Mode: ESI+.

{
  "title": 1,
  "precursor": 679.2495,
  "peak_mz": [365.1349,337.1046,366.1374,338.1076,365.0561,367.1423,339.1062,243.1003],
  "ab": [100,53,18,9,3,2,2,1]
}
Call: Formula candidates: C29H43O18+ 0.19. Retention time: 1.7 min.

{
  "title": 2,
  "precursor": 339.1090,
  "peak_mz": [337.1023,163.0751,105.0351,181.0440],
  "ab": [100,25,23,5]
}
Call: Tentatively Diethylene glycol dibenzoate, O=C(OCCOCCOC(=O)c1ccccc1)c1ccccc1 (C18H18O5, [M+Na]+). What was isolated is the M+2 isotope of that ion. Confidence 0.65. Retention time: 1.8 min.

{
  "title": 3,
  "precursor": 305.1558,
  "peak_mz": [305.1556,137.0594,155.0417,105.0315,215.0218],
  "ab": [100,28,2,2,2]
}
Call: [M+Na]+ of C12H26O7, probably Hexaethylene glycol, OCCOCCOCCOCCOCCOCCO. This ion alone may not settle the call. Confidence 0.79. Retention time: 2.1 min.

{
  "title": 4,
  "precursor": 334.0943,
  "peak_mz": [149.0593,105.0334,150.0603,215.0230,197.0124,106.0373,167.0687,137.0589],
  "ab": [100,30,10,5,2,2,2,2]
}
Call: Formula candidates: C11H21NNaO7S+ 0.46; C13H20NO7S+ 0.19. Retention time: 2.2 min.

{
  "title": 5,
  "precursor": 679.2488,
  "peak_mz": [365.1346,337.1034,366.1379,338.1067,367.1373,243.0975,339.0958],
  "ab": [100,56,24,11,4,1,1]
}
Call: Formula candidates: C29H43O18+ 0.22. Retention time: 2.2 min.

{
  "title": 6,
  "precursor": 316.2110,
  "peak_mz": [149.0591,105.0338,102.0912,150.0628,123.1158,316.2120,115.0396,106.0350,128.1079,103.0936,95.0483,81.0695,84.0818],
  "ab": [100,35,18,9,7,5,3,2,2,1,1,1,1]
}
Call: C16H30NO5+; most likely C16H29NO5 as [M+H]+. No structure assigned. This scan alone may not settle the call. Confidence 0.83. Retention time: 2.4 min.
Assigned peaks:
- 316.2120 C16H30NO5+ (precursor)
- 149.0591 C9H9O2+
- 123.1158 C9H15+
- 105.0338 C7H5O+
- 102.0912 C5H12NO+
Ranked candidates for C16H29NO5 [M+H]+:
- COC(=O)CCC(=O)OCCN1C(C)(C)CC(O)CC1(C)C 0.09
- CC1(C)CC(OC(=O)CCCC(=O)O)CC(C)(C)N1CCO (in silico) 0.03
- other 0.88

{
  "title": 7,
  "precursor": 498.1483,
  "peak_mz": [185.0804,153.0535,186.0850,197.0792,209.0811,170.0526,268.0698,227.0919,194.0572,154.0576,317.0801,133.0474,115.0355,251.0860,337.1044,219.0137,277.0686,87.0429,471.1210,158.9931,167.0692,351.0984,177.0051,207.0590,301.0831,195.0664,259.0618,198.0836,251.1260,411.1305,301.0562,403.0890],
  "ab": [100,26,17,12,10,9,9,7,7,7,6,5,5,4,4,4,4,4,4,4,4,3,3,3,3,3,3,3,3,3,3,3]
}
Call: Best ion formula, uncertain: C19H29N3NaO9S+. This ion alone may not settle the call. Confidence 0.83. Retention time: 2.5 min.
Assigned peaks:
- 170.0526 C4H9N3NaO3+

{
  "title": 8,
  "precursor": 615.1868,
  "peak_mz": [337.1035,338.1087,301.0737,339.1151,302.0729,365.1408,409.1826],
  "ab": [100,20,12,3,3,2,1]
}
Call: Formula candidates: C34H31O11+ 0.16. Retention time: 2.7 min.

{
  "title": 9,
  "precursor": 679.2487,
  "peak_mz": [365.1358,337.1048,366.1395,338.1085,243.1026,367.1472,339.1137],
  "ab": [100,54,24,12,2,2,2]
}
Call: Formula candidates: C29H43O18+ 0.21. Retention time: 2.8 min.

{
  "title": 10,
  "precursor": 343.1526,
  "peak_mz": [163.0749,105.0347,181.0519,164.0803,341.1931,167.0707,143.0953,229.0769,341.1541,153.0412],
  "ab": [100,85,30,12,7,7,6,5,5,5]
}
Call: Tentatively Di(propylene glycol) dibenzoate, CC(COCC(C)OC(=O)c1ccccc1)OC(=O)c1ccccc1 (C20H22O5, [M+H]+). Confidence 0.59. Retention time: 2.9 min.
Assigned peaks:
- 181.0519 C9H9O4+
- 167.0707 C9H11O3+
- 163.0749 C10H11O2+
- 105.0347 C7H5O+
Ranked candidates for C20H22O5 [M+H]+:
- Di(propylene glycol) dibenzoate, CC(COCC(C)OC(=O)c1ccccc1)OC(=O)c1ccccc1 0.59
- 2-(2-benzoyloxypropoxy)propyl benzoate, CC(COC(=O)c1ccccc1)OCC(C)OC(=O)c1ccccc1 0.11
- 3-(3-benzoyloxypropoxy)propyl benzoate, O=C(OCCCOCCCOC(=O)c1ccccc1)c1ccccc1 0.10
- 2-(1-benzoyloxypropan-2-yloxy)propyl benzoate, CC(COC(=O)c1ccccc1)OC(C)COC(=O)c1ccccc1 0.09
- other 0.11

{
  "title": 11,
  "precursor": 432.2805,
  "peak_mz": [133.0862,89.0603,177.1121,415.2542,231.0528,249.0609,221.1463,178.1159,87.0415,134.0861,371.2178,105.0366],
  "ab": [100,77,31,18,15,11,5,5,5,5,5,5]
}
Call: [M+NH4]+ of C18H38O10, probably Nonaethylene glycol, OCCOCCOCCOCCOCCOCCOCCOCCOCCO. Confidence 0.86. Retention time: 3.0 min.
Assigned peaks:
- 415.2542 C18H39O10+ (NH3 lost)
- 177.1121 C8H17O4+ (*CCOCCOCCOCCO)
- 133.0862 C6H13O3+ (*CCOCCOCCO)
- 89.0603 C4H9O2+ (*CCOCCO)
Ranked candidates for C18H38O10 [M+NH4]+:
- Nonaethylene glycol, OCCOCCOCCOCCOCCOCCOCCOCCOCCO 0.86
- other 0.14

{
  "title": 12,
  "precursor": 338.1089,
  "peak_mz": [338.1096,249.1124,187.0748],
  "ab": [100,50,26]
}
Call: Tentatively Diethylene glycol dibenzoate, O=C(OCCOCCOC(=O)c1ccccc1)c1ccccc1 (C18H18O5, [M+Na]+). What was isolated is the M+1 isotope of that ion. Confidence 0.54. Retention time: 3.2 min.

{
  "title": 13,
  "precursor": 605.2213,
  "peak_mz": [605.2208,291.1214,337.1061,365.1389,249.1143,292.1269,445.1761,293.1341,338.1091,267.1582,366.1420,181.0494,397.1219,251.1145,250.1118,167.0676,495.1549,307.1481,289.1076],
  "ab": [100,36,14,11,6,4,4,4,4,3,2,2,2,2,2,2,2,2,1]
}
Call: Likely Lyoniresinol 9'-glucoside, COc1cc(C2c3c(cc(OC)c(O)c3OC)CC(CO)C2COC2OC(CO)C(O)C(O)C2O)cc(OC)c1O or a close isomer (C28H38O13, [M+Na]+). Confidence 0.73. Retention time: 3.2 min.
Assigned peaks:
- 605.2208 C28H38NaO13+ (precursor)
- 495.1549 C23H27O12+
- 445.1761 C20H29O11+
- 397.1219 C20H22NaO7+
- 337.1061 C18H18NaO5+
- 251.1145 C10H19O7+
- 249.1143 C14H17O4+
- 167.0676 C7H12NaO3+
Ranked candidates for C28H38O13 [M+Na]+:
- Lyoniresinol 9'-glucoside, COc1cc(C2c3c(cc(OC)c(O)c3OC)CC(CO)C2COC2OC(CO)C(O)C(O)C2O)cc(OC)c1O 0.73
- Lyoniresinol 9-glucoside, COc1cc(C2c3c(cc(OC)c(O)c3OC)CC(COC3OC(CO)C(O)C(O)C3O)C2CO)cc(OC)c1O 0.03
- other 0.24

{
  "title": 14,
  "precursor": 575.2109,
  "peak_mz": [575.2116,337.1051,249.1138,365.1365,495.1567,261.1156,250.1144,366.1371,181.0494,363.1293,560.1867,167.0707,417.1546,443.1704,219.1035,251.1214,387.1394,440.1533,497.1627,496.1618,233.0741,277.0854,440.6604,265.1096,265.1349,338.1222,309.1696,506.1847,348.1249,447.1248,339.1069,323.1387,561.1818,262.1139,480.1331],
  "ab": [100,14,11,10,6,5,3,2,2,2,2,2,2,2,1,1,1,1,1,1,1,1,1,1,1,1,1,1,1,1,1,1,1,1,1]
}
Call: Likely Lyoniside, COc1cc(C2c3c(cc(OC)c(O)c3OC)CC(CO)C2COC2OCC(O)C(O)C2O)cc(OC)c1O or a close isomer (C27H36O12, [M+Na]+). Confidence 0.86. Retention time: 3.3 min.
Assigned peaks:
- 575.2116 C27H36NaO12+ (precursor)
- 387.1394 C19H24NaO7+
- 365.1365 C20H22NaO5+
- 337.1051 C18H18NaO5+
- 265.1096 C14H17O5+
- 261.1156 C15H17O4+
- 249.1138 C14H17O4+
- 219.1035 C13H15O3+
- 167.0707 C9H11O3+
Ranked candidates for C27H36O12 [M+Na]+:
- Lyoniside, COc1cc(C2c3c(cc(OC)c(O)c3OC)CC(CO)C2COC2OCC(O)C(O)C2O)cc(OC)c1O 0.42
- other 0.58

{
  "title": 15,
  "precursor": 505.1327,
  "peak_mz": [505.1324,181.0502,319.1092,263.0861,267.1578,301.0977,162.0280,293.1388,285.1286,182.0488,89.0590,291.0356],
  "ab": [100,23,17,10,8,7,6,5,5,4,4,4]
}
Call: Tentatively 4-Hydroxy-2-methoxyphenol 1-O-(6-O-syringoyl)glucoside, COc1cc(O)ccc1OC1OC(COC(=O)c2cc(OC)c(O)c(OC)c2)C(O)C(O)C1O or a related isomer (C22H26O12, [M+Na]+). Likely class: Tannins. This scan alone may not settle the call. Confidence 0.51. Retention time: 3.3 min.
Assigned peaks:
- 505.1324 C22H26NaO12+ (precursor)
- 181.0502 C9H9O4+
- 89.0590 C4H9O2+
Ranked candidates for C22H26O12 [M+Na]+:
- COc1cc(OC2OC(COC(=O)c3cc(OC)c(O)c(OC)c3)C(O)C(O)C2O)ccc1O 0.22
- 4-Hydroxy-2-methoxyphenol 1-O-(6-O-syringoyl)glucoside, COc1cc(O)ccc1OC1OC(COC(=O)c2cc(OC)c(O)c(OC)c2)C(O)C(O)C1O 0.20
- other 0.58

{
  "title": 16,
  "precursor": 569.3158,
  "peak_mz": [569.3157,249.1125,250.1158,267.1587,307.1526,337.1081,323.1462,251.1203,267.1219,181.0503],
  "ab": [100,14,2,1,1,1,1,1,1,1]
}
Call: [M+Na]+ of C24H50O13, probably dodecaethylene glycol, OCCOCCOCCOCCOCCOCCOCCOCCOCCOCCOCCOCCO. This ion alone may not settle the call. Confidence 0.75. Retention time: 3.3 min.
Assigned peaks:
- 569.3157 C24H50NaO13+ (precursor)
- 337.1081 C11H22NaO10+

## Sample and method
Sample origin: Homo sapiens
MS platform: maXis
Preparation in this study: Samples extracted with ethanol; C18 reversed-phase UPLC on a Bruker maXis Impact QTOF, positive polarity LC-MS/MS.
Material: skin swab
Clinical group: healthy late preterm infant
Method: C18 RP-UPLC maXis Impact positive mode
